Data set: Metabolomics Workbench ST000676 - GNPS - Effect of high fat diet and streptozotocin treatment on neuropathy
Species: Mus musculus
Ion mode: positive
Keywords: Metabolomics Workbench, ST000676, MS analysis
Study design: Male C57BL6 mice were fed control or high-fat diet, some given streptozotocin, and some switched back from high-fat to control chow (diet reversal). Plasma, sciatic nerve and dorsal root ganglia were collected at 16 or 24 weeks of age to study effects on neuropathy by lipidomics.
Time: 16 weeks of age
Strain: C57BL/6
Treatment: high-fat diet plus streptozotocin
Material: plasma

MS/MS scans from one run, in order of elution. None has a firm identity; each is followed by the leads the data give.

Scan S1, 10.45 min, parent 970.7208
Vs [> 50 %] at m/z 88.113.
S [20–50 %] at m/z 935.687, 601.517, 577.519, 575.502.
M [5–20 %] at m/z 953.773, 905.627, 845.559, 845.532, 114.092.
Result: Mass differences fit H2O + NH3 to 935.687. Low-mass fragments fit 114.092 C6H12NO+.

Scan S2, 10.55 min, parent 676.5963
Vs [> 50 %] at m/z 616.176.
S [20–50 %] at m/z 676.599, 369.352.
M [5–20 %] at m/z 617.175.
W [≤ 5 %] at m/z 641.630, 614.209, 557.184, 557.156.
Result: Ion formula C46H78NO2+; adduct and structure open. Much of the strong signal is not assigned to this ion.

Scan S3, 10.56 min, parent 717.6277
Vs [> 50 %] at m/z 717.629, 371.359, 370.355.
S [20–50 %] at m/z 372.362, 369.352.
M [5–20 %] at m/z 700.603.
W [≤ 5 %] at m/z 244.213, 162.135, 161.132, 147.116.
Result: Best ion formula, uncertain: C48H81N2O2+. Another ion of the same compound would help confirm this.
Assigned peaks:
  369.352: C27H45+
  700.603: C48H78NO2+ loss of NH3
  717.629: C48H81N2O2+ (precursor)

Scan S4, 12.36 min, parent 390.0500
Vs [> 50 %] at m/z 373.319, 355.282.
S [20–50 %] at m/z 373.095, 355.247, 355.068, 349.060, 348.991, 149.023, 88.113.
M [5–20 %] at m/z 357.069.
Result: Low-mass fragments fit 88.113 C5H14N+.
